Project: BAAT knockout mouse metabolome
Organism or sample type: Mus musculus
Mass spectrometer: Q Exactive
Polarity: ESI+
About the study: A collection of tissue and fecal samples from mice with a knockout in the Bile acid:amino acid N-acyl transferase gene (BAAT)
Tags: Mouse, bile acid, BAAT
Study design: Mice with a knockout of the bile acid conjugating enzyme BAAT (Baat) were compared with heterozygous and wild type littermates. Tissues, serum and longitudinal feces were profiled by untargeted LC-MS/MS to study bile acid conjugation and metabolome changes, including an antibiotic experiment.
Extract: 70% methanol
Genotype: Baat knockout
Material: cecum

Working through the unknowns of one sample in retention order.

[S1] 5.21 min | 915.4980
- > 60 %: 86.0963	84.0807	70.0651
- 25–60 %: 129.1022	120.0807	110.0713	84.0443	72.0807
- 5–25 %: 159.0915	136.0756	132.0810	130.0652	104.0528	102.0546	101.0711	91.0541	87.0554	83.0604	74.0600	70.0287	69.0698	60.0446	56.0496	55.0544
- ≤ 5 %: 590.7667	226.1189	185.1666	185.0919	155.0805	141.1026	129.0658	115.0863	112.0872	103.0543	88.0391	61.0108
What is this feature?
Low-mass fragments fit 159.0915 C10H11N2+, 136.0756 C8H10NO+, 132.0810 C9H10N+, 130.0652 C9H8N+, 129.1022 C6H13N2O+, 120.0807 C8H10N+, 110.0713 C5H8N3+, 102.0546 C4H8NO2+, 101.0711 C4H9N2O+, 91.0541 C7H7+, 87.0554 C3H7N2O+, 86.0963 C5H12N+, 84.0807 C5H10N+, 84.0443 C4H6NO+, 83.0604 C4H7N2+, 74.0600 C3H8NO+, 72.0807 C4H10N+, 70.0651 C4H8N+, 70.0287 C3H4NO+, 69.0698 C5H9+, 60.0446 C2H6NO+, 56.0496 C3H6N+, 55.0544 C4H7+. Possible markers: 136.0756 (tyrosine immonium), 120.0807 (phenylalanine immonium), 110.0713 (histidine immonium). No confident formula. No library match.

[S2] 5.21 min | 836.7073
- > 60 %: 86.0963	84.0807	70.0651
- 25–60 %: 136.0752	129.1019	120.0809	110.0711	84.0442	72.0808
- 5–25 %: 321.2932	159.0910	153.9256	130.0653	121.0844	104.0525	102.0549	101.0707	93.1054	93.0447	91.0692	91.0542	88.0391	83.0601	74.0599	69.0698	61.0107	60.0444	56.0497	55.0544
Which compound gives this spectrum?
Low-mass fragments fit 159.0910 C10H11N2+, 130.0653 C9H8N+, 129.1019 C6H13N2O+, 120.0809 C8H10N+, 110.0711 C5H8N3+, 102.0549 C4H8NO2+, 101.0707 C4H9N2O+, 93.0447 C5H5N2+, 91.0542 C7H7+, 88.0391 C3H6NO2+, 86.0963 C5H12N+, 84.0807 C5H10N+, 84.0442 C4H6NO+, 83.0601 C4H7N2+, 74.0599 C3H8NO+, 72.0808 C4H10N+, 70.0651 C4H8N+, 69.0698 C5H9+, 60.0444 C2H6NO+, 56.0497 C3H6N+, 55.0544 C4H7+. Possible markers: 120.0809 (phenylalanine immonium), 110.0711 (histidine immonium), 86.0963 (leucine or isoleucine immonium). No confident formula. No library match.

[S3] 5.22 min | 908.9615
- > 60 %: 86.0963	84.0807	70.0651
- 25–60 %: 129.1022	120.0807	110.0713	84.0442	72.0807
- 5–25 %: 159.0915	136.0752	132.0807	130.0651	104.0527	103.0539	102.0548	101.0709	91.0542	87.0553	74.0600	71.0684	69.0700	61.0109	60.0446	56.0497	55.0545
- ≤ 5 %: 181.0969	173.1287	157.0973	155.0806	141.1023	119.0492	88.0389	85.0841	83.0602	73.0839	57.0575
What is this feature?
Low-mass fragments fit 159.0915 C10H11N2+, 132.0807 C9H10N+, 130.0651 C9H8N+, 129.1022 C6H13N2O+, 120.0807 C8H10N+, 110.0713 C5H8N3+, 103.0539 C8H7+, 102.0548 C4H8NO2+, 101.0709 C4H9N2O+, 91.0542 C7H7+, 87.0553 C3H7N2O+, 86.0963 C5H12N+, 84.0807 C5H10N+, 84.0442 C4H6NO+, 74.0600 C3H8NO+, 72.0807 C4H10N+, 70.0651 C4H8N+, 69.0700 C5H9+, 60.0446 C2H6NO+, 56.0497 C3H6N+, 55.0545 C4H7+. Possible markers: 120.0807 (phenylalanine immonium), 110.0713 (histidine immonium), 86.0963 (leucine or isoleucine immonium). No confident formula. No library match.

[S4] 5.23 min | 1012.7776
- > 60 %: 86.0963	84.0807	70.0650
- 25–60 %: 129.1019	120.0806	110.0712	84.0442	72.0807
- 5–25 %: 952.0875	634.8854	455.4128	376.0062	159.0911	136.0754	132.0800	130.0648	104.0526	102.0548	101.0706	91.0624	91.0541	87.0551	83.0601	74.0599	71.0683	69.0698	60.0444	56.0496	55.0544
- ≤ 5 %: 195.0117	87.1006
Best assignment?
Low-mass fragments fit 159.0911 C10H11N2+, 136.0754 C8H10NO+, 132.0800 C9H10N+, 130.0648 C9H8N+, 129.1019 C6H13N2O+, 120.0806 C8H10N+, 110.0712 C5H8N3+, 102.0548 C4H8NO2+, 101.0706 C4H9N2O+, 91.0541 C7H7+, 87.0551 C3H7N2O+, 86.0963 C5H12N+, 84.0807 C5H10N+, 84.0442 C4H6NO+, 83.0601 C4H7N2+, 74.0599 C3H8NO+, 72.0807 C4H10N+, 70.0650 C4H8N+, 69.0698 C5H9+, 60.0444 C2H6NO+, 56.0496 C3H6N+, 55.0544 C4H7+. Possible markers: 136.0754 (tyrosine immonium), 120.0806 (phenylalanine immonium), 110.0712 (histidine immonium). No confident formula. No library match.

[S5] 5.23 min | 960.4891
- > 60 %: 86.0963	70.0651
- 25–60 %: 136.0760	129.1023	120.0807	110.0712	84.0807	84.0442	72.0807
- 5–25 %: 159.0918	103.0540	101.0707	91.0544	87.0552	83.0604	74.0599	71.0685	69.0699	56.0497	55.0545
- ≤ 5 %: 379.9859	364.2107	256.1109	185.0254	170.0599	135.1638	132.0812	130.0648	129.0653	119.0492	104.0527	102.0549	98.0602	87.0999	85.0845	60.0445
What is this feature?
Low-mass fragments fit 159.0918 C10H11N2+, 136.0760 C8H10NO+, 129.1023 C6H13N2O+, 120.0807 C8H10N+, 110.0712 C5H8N3+, 103.0540 C8H7+, 101.0707 C4H9N2O+, 91.0544 C7H7+, 87.0552 C3H7N2O+, 86.0963 C5H12N+, 84.0807 C5H10N+, 84.0442 C4H6NO+, 83.0604 C4H7N2+, 74.0599 C3H8NO+, 72.0807 C4H10N+, 70.0651 C4H8N+, 69.0699 C5H9+, 56.0497 C3H6N+, 55.0545 C4H7+. Possible markers: 136.0760 (tyrosine immonium), 120.0807 (phenylalanine immonium), 110.0712 (histidine immonium). No confident formula. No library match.

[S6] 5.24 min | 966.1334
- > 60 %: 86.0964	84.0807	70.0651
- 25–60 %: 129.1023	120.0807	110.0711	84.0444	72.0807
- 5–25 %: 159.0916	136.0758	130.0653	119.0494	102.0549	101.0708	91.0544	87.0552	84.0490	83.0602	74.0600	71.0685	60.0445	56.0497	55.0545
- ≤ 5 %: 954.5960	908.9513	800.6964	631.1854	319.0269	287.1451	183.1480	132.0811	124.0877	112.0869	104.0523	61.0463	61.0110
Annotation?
Low-mass fragments fit 159.0916 C10H11N2+, 136.0758 C8H10NO+, 130.0653 C9H8N+, 129.1023 C6H13N2O+, 120.0807 C8H10N+, 110.0711 C5H8N3+, 102.0549 C4H8NO2+, 101.0708 C4H9N2O+, 91.0544 C7H7+, 87.0552 C3H7N2O+, 86.0964 C5H12N+, 84.0807 C5H10N+, 84.0444 C4H6NO+, 83.0602 C4H7N2+, 74.0600 C3H8NO+, 72.0807 C4H10N+, 70.0651 C4H8N+, 60.0445 C2H6NO+, 56.0497 C3H6N+, 55.0545 C4H7+. Possible markers: 136.0758 (tyrosine immonium), 120.0807 (phenylalanine immonium), 110.0711 (histidine immonium). No confident formula. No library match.

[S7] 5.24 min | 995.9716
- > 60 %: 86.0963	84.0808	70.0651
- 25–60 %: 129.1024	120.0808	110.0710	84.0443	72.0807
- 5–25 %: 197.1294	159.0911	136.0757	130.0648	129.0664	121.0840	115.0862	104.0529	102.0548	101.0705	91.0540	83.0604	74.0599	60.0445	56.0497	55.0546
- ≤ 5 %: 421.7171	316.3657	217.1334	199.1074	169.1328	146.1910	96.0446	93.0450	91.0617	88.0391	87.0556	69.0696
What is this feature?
Low-mass fragments fit 159.0911 C10H11N2+, 136.0757 C8H10NO+, 130.0648 C9H8N+, 129.1024 C6H13N2O+, 120.0808 C8H10N+, 115.0862 C5H11N2O+, 110.0710 C5H8N3+, 102.0548 C4H8NO2+, 101.0705 C4H9N2O+, 91.0540 C7H7+, 86.0963 C5H12N+, 84.0808 C5H10N+, 84.0443 C4H6NO+, 83.0604 C4H7N2+, 74.0599 C3H8NO+, 72.0807 C4H10N+, 70.0651 C4H8N+, 60.0445 C2H6NO+, 56.0497 C3H6N+, 55.0546 C4H7+. Possible markers: 136.0757 (tyrosine immonium), 120.0808 (phenylalanine immonium), 110.0710 (histidine immonium). No confident formula. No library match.

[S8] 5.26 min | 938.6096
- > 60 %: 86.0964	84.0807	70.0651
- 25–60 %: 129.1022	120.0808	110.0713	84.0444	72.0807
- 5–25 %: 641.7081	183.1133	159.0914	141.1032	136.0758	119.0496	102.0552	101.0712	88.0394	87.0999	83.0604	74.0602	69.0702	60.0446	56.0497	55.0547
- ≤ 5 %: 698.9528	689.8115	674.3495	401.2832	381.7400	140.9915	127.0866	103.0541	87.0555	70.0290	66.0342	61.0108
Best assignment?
Low-mass fragments fit 159.0914 C10H11N2+, 136.0758 C8H10NO+, 129.1022 C6H13N2O+, 120.0808 C8H10N+, 110.0713 C5H8N3+, 102.0552 C4H8NO2+, 101.0712 C4H9N2O+, 88.0394 C3H6NO2+, 86.0964 C5H12N+, 84.0807 C5H10N+, 84.0444 C4H6NO+, 83.0604 C4H7N2+, 74.0602 C3H8NO+, 72.0807 C4H10N+, 70.0651 C4H8N+, 69.0702 C5H9+, 60.0446 C2H6NO+, 56.0497 C3H6N+, 55.0547 C4H7+. Possible markers: 136.0758 (tyrosine immonium), 120.0808 (phenylalanine immonium), 110.0713 (histidine immonium). No confident formula. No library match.

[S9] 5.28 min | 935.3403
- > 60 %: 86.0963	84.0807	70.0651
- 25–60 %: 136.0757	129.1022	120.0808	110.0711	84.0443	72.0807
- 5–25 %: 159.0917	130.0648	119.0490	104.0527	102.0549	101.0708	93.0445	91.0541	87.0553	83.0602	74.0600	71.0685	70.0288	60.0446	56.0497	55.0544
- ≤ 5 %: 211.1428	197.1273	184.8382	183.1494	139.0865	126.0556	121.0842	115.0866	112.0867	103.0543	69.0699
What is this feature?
Low-mass fragments fit 159.0917 C10H11N2+, 136.0757 C8H10NO+, 130.0648 C9H8N+, 129.1022 C6H13N2O+, 120.0808 C8H10N+, 110.0711 C5H8N3+, 102.0549 C4H8NO2+, 101.0708 C4H9N2O+, 93.0445 C5H5N2+, 91.0541 C7H7+, 87.0553 C3H7N2O+, 86.0963 C5H12N+, 84.0807 C5H10N+, 84.0443 C4H6NO+, 83.0602 C4H7N2+, 74.0600 C3H8NO+, 72.0807 C4H10N+, 70.0651 C4H8N+, 70.0288 C3H4NO+, 60.0446 C2H6NO+, 56.0497 C3H6N+, 55.0544 C4H7+. Possible markers: 136.0757 (tyrosine immonium), 120.0808 (phenylalanine immonium), 110.0711 (histidine immonium). No confident formula. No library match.

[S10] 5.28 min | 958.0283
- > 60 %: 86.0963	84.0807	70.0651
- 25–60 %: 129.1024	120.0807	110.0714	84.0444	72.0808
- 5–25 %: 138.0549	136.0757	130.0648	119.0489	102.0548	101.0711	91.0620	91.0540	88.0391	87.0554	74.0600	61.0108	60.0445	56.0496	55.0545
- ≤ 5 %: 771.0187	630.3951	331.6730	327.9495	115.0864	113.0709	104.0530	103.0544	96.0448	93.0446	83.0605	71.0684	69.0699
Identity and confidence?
Low-mass fragments fit 138.0549 C7H8NO2+, 136.0757 C8H10NO+, 130.0648 C9H8N+, 129.1024 C6H13N2O+, 120.0807 C8H10N+, 110.0714 C5H8N3+, 102.0548 C4H8NO2+, 101.0711 C4H9N2O+, 91.0540 C7H7+, 88.0391 C3H6NO2+, 87.0554 C3H7N2O+, 86.0963 C5H12N+, 84.0807 C5H10N+, 84.0444 C4H6NO+, 74.0600 C3H8NO+, 72.0808 C4H10N+, 70.0651 C4H8N+, 60.0445 C2H6NO+, 56.0496 C3H6N+, 55.0545 C4H7+. Possible markers: 136.0757 (tyrosine immonium), 120.0807 (phenylalanine immonium), 110.0714 (histidine immonium). No confident formula. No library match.

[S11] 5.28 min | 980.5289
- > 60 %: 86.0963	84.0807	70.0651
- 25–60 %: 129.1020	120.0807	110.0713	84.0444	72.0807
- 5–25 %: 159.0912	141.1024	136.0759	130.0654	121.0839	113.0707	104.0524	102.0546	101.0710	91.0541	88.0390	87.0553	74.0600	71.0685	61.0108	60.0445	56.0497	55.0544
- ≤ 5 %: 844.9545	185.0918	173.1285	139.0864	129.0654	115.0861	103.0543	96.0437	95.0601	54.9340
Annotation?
Low-mass fragments fit 159.0912 C10H11N2+, 141.1024 C7H13N2O+, 136.0759 C8H10NO+, 130.0654 C9H8N+, 129.1020 C6H13N2O+, 120.0807 C8H10N+, 113.0707 C5H9N2O+, 110.0713 C5H8N3+, 102.0546 C4H8NO2+, 101.0710 C4H9N2O+, 91.0541 C7H7+, 88.0390 C3H6NO2+, 87.0553 C3H7N2O+, 86.0963 C5H12N+, 84.0807 C5H10N+, 84.0444 C4H6NO+, 74.0600 C3H8NO+, 72.0807 C4H10N+, 70.0651 C4H8N+, 60.0445 C2H6NO+, 56.0497 C3H6N+, 55.0544 C4H7+. Possible markers: 136.0759 (tyrosine immonium), 120.0807 (phenylalanine immonium), 110.0713 (histidine immonium). No confident formula. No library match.

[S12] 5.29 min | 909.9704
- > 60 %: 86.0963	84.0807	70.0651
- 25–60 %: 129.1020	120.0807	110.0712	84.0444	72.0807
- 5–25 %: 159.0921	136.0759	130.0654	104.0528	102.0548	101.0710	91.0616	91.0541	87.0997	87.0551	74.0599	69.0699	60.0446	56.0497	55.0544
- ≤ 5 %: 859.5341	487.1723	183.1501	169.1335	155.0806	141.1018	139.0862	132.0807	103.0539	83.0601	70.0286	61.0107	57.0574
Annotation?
Low-mass fragments fit 159.0921 C10H11N2+, 136.0759 C8H10NO+, 130.0654 C9H8N+, 129.1020 C6H13N2O+, 120.0807 C8H10N+, 110.0712 C5H8N3+, 102.0548 C4H8NO2+, 101.0710 C4H9N2O+, 91.0541 C7H7+, 87.0551 C3H7N2O+, 86.0963 C5H12N+, 84.0807 C5H10N+, 84.0444 C4H6NO+, 74.0599 C3H8NO+, 72.0807 C4H10N+, 70.0651 C4H8N+, 69.0699 C5H9+, 60.0446 C2H6NO+, 56.0497 C3H6N+, 55.0544 C4H7+. Possible markers: 136.0759 (tyrosine immonium), 120.0807 (phenylalanine immonium), 110.0712 (histidine immonium). No confident formula. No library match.

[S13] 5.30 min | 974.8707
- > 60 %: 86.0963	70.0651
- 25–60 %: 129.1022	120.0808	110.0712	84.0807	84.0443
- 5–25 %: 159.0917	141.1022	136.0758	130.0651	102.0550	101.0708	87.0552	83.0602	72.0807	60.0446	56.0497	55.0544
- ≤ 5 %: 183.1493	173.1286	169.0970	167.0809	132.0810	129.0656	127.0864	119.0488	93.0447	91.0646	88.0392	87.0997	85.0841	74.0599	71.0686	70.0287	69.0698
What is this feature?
Low-mass fragments fit 159.0917 C10H11N2+, 141.1022 C7H13N2O+, 136.0758 C8H10NO+, 130.0651 C9H8N+, 129.1022 C6H13N2O+, 120.0808 C8H10N+, 110.0712 C5H8N3+, 102.0550 C4H8NO2+, 101.0708 C4H9N2O+, 87.0552 C3H7N2O+, 86.0963 C5H12N+, 84.0807 C5H10N+, 84.0443 C4H6NO+, 83.0602 C4H7N2+, 72.0807 C4H10N+, 70.0651 C4H8N+, 60.0446 C2H6NO+, 56.0497 C3H6N+, 55.0544 C4H7+. Possible markers: 120.0808 (phenylalanine immonium), 110.0712 (histidine immonium), 86.0963 (leucine or isoleucine immonium). No confident formula. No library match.

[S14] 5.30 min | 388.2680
- > 60 %: 317.2110 [C20H29O3+ (H9NO3 lost)]	189.1636 [C14H21+ (C6H17NO6 lost)]	119.0855 [C9H11+]	105.0699 [C8H9+]
- 25–60 %: 299.2006 [C20H27O2+ (H11NO4 lost)]	175.1480 [C13H19+]	133.1014 [C10H13+]	131.0854 [C10H11+]	117.0701 [C9H9+]	93.0699 [C7H9+]	91.0668	79.0543 [C6H7+]
- 5–25 %: 335.2206 [C20H31O4+ (2 H2O + NH3 lost)]	281.1896	239.1804	187.1483 [C14H19+]	177.1637 [C13H21+]	169.1011 [C13H13+]	155.0856 [C12H11+]	147.0804 [C10H11O+]	129.0546 [C6H9O3+]	121.1015 [C9H13+]	111.0439 [C6H7O2+]	101.0594 [C5H9O2+]	99.0440 [C5H7O2+]	97.0647 [C6H9O+]	95.0857 [C7H11+]	91.0611	87.0442 [C4H7O2+]	83.0491 [C5H7O+]	81.0698 [C6H9+]	71.0857 [C5H11+]	71.0492 [C4H7O+]	69.0702 [C5H9+]	67.0542 [C5H7+]	55.0544 [C4H7+]
Identity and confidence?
[M+NH4]+ of C20H34O6; probably 6-keto-PGF1a, CCCCCC(O)C=CC1C(O)CC(O)C1CC(=O)CCCCC(=O)O or a near isomer.
Structure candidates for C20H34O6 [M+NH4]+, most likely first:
- 6-keto-PGF1a, CCCCCC(O)C=CC1C(O)CC(O)C1CC(=O)CCCCC(=O)O: 0.50
- CCCCCC(O)C=CC1C(O)CC2OC(C(O)CCCC(=O)O)CC21: 0.10
- CCCCCC(O)C=CC1C(O)CC(O)C1CC1OC1CCCC(=O)O: 0.07
- CCCCCC=CCC(O)C=CC1OC(C(O)CCCC(=O)O)CC1O: 0.04
- none of these: 0.29

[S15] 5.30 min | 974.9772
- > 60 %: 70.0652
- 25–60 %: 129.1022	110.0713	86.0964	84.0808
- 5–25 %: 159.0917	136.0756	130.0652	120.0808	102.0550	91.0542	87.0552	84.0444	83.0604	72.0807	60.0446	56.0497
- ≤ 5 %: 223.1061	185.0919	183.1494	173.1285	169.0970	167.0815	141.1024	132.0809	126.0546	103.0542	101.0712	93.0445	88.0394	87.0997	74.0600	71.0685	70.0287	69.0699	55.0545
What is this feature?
Low-mass fragments fit 159.0917 C10H11N2+, 136.0756 C8H10NO+, 130.0652 C9H8N+, 129.1022 C6H13N2O+, 120.0808 C8H10N+, 110.0713 C5H8N3+, 102.0550 C4H8NO2+, 91.0542 C7H7+, 87.0552 C3H7N2O+, 86.0964 C5H12N+, 84.0808 C5H10N+, 84.0444 C4H6NO+, 83.0604 C4H7N2+, 72.0807 C4H10N+, 70.0652 C4H8N+, 60.0446 C2H6NO+, 56.0497 C3H6N+. Possible markers: 136.0756 (tyrosine immonium), 120.0808 (phenylalanine immonium), 110.0713 (histidine immonium). No confident formula. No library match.
